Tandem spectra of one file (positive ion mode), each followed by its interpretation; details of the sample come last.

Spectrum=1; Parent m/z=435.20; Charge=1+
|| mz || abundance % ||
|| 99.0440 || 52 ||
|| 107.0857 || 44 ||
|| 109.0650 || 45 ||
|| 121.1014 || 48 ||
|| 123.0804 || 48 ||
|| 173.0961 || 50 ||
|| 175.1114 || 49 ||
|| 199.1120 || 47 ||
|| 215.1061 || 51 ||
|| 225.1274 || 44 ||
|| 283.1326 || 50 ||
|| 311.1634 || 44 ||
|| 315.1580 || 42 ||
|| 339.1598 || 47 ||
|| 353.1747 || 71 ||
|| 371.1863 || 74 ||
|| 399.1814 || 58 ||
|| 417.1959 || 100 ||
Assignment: Low-mass fragments fit 123.0804 C8H11O+, 121.1014 C9H13+, 109.0650 C7H9O+, 107.0857 C8H11+, 99.0440 C5H7O2+. tR 396 s.

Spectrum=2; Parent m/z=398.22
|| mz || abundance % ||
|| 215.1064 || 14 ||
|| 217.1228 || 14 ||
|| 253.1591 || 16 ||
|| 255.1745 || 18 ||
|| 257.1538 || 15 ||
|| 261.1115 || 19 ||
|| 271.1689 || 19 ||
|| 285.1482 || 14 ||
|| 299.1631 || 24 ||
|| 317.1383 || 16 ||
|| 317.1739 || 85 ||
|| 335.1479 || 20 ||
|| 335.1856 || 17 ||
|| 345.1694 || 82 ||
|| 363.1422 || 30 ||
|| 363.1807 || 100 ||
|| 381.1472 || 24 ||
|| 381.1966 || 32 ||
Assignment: No confident match or formula. tR 397 s.

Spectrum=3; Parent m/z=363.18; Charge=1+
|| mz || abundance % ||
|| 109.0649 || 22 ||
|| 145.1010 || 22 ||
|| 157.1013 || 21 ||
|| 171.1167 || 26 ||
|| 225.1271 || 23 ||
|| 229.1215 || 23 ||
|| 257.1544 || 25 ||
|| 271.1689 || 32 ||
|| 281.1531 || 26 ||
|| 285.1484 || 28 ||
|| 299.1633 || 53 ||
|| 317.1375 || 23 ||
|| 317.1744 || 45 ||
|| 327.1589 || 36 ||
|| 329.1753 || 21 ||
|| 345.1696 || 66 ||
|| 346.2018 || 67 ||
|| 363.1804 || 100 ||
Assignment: Low-mass fragments fit 171.1167 C13H15+, 157.1013 C12H13+, 145.1010 C11H13+, 109.0649 C7H9O+. tR 398 s.

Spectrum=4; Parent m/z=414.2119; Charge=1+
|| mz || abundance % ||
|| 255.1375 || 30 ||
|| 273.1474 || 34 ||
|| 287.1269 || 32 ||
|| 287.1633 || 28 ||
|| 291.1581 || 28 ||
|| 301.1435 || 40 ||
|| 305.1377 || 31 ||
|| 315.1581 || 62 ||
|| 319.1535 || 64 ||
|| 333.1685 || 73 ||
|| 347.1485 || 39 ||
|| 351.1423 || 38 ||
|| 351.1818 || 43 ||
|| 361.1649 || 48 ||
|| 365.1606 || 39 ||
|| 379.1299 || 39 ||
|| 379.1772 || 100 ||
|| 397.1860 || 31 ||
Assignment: No confident match or formula. tR 399 s.

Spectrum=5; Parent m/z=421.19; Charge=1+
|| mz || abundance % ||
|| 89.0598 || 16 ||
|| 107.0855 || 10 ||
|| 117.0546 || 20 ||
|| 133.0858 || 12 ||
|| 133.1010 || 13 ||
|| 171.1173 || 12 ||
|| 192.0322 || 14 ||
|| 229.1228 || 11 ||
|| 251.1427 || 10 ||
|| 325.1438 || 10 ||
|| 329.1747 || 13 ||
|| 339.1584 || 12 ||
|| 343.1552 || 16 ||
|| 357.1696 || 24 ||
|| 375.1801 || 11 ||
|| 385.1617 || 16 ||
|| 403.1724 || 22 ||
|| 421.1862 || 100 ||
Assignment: Low-mass fragments fit 171.1173 C13H15+, 133.1010 C10H13+, 133.0858 C6H13O3+, 117.0546 C5H9O3+, 107.0855 C8H11+, 89.0598 C4H9O2+. Often a marker: 133.0858 (polyethylene glycol unit), 89.0598 (polyethylene glycol unit); isomers are possible. tR 400 s.

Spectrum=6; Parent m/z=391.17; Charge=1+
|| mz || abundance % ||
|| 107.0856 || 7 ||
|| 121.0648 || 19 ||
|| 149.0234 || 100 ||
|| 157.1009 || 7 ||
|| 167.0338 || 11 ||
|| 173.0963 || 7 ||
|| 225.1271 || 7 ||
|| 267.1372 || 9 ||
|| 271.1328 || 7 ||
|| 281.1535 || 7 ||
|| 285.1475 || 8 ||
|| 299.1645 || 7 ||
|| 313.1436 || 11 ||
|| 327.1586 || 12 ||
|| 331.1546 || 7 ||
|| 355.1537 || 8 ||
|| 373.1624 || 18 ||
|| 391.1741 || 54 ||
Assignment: Low-mass fragments fit 157.1009 C12H13+, 121.0648 C8H9O+, 107.0856 C8H11+. tR 401 s.

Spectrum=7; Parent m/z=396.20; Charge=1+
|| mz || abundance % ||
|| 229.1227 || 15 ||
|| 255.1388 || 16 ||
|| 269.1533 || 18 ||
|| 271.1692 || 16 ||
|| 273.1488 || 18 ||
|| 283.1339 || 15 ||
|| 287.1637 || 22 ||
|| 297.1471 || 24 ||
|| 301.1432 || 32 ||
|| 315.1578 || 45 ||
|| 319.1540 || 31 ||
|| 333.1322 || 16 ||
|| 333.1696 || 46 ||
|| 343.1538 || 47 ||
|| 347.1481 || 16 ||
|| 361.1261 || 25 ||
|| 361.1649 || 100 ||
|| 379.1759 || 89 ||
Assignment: Not annotated. tR 405 s.

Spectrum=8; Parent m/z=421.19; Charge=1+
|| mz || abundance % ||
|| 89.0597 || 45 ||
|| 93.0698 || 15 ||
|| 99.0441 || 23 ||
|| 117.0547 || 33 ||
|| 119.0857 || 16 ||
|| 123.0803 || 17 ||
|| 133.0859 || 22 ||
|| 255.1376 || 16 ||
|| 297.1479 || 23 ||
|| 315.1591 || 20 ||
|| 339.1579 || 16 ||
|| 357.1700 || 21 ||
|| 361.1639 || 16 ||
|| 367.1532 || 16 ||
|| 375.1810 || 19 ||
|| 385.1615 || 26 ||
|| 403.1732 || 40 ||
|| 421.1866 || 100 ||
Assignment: Low-mass fragments fit 133.0859 C6H13O3+, 119.0857 C9H11+, 117.0547 C5H9O3+, 99.0441 C5H7O2+, 93.0698 C7H9+, 89.0597 C4H9O2+. Often a marker: 133.0859 (polyethylene glycol unit), 89.0597 (polyethylene glycol unit); isomers are possible. tR 406 s.

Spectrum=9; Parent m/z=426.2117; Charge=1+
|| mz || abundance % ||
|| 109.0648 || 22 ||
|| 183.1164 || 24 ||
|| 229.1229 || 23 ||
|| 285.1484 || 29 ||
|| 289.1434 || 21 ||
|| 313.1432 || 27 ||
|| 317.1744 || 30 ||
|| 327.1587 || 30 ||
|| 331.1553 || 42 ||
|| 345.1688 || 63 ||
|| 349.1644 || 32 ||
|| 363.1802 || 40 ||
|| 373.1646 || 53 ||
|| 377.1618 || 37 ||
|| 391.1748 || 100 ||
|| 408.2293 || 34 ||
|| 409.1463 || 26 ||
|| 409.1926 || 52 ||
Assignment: Low-mass fragments fit 109.0648 C7H9O+. tR 409 s.

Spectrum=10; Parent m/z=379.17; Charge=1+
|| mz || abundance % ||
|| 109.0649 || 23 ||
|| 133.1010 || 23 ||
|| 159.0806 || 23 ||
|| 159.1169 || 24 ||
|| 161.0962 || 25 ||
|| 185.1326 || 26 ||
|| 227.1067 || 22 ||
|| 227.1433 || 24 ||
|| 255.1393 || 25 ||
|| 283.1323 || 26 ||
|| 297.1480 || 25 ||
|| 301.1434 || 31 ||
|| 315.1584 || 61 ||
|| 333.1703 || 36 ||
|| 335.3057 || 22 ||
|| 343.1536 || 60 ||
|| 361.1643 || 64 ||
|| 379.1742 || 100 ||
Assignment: Reads as calcium adduct ion (CaC15H33NO5S+). tR 409 s.

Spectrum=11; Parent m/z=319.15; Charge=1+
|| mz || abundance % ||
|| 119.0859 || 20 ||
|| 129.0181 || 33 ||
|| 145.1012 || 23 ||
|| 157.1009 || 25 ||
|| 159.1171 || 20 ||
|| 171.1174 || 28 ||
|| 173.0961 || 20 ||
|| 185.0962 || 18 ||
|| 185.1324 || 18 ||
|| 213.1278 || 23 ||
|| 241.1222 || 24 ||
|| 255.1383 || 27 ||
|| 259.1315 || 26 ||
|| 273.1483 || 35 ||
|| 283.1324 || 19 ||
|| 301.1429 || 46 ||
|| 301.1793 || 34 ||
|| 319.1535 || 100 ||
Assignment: Low-mass fragments fit 171.1174 C13H15+, 159.1171 C12H15+, 157.1009 C12H13+, 145.1012 C11H13+, 119.0859 C9H11+. tR 412 s.

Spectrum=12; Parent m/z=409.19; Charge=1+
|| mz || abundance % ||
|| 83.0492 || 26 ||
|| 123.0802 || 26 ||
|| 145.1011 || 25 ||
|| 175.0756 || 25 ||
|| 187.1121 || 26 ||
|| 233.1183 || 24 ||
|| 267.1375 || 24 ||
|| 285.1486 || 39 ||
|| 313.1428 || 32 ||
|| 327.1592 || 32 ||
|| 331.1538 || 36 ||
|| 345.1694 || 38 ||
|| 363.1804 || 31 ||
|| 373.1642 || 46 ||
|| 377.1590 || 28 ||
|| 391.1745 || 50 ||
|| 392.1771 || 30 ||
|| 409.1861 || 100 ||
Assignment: Low-mass fragments fit 145.1011 C11H13+, 83.0492 C5H7O+. tR 416 s.

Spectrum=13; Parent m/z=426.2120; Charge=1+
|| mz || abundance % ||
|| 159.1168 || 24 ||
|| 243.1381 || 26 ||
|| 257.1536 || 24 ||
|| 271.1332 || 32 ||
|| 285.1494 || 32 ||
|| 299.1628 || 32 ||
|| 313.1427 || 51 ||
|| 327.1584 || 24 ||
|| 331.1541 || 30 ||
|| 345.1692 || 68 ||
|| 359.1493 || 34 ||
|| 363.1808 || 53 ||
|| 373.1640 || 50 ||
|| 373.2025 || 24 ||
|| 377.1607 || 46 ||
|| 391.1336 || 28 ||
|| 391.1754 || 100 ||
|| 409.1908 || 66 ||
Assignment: Low-mass fragments fit 159.1168 C12H15+. tR 419 s.

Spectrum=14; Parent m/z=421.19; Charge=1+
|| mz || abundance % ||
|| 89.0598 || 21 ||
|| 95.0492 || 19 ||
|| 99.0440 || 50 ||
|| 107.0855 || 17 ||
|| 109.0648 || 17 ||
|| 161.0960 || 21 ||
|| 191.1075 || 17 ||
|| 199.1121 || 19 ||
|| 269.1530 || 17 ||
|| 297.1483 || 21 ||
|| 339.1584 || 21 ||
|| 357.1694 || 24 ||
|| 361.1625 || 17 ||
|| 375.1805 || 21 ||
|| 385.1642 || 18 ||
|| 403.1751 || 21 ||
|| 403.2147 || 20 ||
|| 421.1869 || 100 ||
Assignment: Low-mass fragments fit 109.0648 C7H9O+, 107.0855 C8H11+, 99.0440 C5H7O2+, 95.0492 C6H7O+, 89.0598 C4H9O2+. Often a marker: 89.0598 (polyethylene glycol unit); isomers are possible. tR 420 s.

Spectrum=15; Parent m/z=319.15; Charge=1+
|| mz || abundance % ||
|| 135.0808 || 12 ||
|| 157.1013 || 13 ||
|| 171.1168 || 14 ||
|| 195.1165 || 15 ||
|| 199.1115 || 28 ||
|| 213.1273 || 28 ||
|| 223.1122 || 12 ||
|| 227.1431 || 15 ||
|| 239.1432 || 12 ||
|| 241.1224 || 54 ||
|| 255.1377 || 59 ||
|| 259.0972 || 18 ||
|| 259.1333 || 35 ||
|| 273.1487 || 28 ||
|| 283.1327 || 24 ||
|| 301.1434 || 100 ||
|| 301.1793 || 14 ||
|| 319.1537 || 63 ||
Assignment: Low-mass fragments fit 157.1013 C12H13+. tR 423 s.

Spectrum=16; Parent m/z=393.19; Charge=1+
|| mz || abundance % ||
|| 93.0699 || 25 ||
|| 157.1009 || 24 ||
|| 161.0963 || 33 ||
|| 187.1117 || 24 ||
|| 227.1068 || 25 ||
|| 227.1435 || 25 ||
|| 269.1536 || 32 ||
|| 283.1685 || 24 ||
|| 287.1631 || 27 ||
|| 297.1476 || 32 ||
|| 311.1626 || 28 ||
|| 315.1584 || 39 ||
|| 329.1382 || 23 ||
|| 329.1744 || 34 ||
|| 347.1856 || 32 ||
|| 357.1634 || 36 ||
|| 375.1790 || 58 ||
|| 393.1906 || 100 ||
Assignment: Low-mass fragments fit 157.1009 C12H13+, 93.0699 C7H9+. tR 425 s.

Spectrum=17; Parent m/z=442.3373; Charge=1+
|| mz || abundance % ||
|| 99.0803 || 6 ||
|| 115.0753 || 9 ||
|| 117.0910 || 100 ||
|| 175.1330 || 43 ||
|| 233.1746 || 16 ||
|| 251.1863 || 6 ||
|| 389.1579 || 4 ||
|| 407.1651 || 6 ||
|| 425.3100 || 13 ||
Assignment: Low-mass fragments fit 117.0910 C6H13O2+, 115.0753 C6H11O2+, 99.0803 C6H11O+. tR 425 s.

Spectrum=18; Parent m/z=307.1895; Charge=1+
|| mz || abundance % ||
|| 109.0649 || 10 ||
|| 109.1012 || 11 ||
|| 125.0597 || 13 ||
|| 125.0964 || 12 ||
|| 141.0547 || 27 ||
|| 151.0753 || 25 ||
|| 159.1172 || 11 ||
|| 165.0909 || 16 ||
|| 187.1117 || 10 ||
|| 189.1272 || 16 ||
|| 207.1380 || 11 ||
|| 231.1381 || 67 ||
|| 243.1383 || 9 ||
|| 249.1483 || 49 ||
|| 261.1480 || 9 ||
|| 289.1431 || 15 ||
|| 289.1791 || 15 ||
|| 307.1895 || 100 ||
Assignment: Low-mass fragments fit 159.1172 C12H15+, 141.0547 C7H9O3+, 125.0964 C8H13O+, 125.0597 C7H9O2+, 109.1012 C8H13+, 109.0649 C7H9O+. tR 428 s.

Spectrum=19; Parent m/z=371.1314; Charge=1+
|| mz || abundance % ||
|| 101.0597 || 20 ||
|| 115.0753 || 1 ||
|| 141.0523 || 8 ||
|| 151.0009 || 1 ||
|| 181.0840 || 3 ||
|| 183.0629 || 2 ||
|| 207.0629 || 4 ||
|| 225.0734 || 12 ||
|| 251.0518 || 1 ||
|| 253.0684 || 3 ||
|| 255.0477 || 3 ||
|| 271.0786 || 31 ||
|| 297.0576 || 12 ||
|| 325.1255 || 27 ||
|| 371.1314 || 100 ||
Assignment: Low-mass fragments fit 101.0597 C5H9O2+. tR 430 s.

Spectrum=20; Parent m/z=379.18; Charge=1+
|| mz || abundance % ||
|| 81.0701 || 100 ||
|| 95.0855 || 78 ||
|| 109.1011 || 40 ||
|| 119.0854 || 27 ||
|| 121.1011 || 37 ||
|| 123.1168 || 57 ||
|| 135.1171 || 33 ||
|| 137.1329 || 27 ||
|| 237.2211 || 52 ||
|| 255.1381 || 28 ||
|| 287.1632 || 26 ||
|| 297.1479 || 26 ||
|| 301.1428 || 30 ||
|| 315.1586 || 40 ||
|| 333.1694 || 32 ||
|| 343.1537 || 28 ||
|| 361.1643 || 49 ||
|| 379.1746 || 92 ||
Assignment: Low-mass fragments fit 137.1329 C10H17+, 135.1171 C10H15+, 123.1168 C9H15+, 121.1011 C9H13+, 119.0854 C9H11+, 109.1011 C8H13+, 95.0855 C7H11+, 81.0701 C6H9+. tR 437 s.

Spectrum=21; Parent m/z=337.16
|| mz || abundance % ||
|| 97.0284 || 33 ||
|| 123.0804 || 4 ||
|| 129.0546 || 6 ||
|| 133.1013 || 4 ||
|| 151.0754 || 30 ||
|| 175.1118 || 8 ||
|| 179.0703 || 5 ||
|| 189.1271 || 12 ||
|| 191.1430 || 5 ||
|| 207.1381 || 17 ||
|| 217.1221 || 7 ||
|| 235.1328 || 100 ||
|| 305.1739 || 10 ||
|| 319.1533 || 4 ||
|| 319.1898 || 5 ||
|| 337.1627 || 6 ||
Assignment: Low-mass fragments fit 129.0546 C6H9O3+, 97.0284 C5H5O2+. tR 437 s.

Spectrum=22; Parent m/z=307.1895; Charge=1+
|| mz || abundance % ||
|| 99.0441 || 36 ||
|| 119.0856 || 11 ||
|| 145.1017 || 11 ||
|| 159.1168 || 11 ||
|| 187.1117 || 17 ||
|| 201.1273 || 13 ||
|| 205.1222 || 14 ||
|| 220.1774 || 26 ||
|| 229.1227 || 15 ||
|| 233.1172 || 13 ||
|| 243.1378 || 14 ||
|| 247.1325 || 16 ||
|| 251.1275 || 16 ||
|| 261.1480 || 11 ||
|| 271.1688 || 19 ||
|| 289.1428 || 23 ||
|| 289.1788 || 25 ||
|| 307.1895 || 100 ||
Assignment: Low-mass fragments fit 159.1168 C12H15+, 145.1017 C11H13+, 119.0856 C9H11+, 99.0441 C5H7O2+. tR 440 s.

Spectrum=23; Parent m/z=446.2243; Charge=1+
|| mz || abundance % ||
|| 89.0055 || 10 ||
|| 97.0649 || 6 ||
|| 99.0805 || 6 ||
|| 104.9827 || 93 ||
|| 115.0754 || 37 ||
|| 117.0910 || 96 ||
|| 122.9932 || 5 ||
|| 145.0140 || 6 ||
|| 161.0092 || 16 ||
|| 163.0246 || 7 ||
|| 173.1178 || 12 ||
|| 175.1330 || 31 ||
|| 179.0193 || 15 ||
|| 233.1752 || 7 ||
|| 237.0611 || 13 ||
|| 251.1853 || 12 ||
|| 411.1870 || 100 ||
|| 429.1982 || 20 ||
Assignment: Low-mass fragments fit 173.1178 C9H17O3+, 117.0910 C6H13O2+, 115.0754 C6H11O2+, 99.0805 C6H11O+, 97.0649 C6H9O+. tR 444 s.

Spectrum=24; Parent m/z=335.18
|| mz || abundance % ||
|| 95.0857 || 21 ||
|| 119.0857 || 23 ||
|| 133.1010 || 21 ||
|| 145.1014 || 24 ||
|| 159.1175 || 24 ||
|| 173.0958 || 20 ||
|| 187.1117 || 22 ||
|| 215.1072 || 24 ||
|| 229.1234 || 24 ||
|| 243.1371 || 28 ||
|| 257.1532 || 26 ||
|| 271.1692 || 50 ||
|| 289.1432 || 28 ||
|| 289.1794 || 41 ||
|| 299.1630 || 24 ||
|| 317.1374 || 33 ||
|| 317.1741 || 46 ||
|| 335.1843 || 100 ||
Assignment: Reads as calcium adduct ion (CaC14H33NO3S+). tR 448 s.

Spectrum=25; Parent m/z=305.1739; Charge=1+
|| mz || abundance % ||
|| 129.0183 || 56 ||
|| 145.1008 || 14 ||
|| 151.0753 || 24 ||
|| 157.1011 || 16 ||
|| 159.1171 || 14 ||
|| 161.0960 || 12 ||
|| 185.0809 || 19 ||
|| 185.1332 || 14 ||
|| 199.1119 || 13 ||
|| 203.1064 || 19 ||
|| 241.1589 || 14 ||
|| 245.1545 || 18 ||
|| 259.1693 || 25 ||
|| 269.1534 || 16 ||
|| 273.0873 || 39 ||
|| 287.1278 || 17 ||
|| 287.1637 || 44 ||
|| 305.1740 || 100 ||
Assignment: Low-mass fragments fit 159.1171 C12H15+, 157.1011 C12H13+, 145.1008 C11H13+. tR 449 s.

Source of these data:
Source given for the study: environmental samples
Acquired on: Q Exactive
Preparation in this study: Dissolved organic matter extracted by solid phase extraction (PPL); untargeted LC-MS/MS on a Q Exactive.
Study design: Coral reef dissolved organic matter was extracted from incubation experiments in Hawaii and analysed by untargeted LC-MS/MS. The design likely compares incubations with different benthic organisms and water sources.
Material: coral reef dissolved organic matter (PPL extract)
Extract: solid phase extraction PPL
Setting: coral reef incubation experiment
Study: Coral reef DOM - REACTOME Hawaii 2017
Tags: Coral, Incubation, Marine DOM
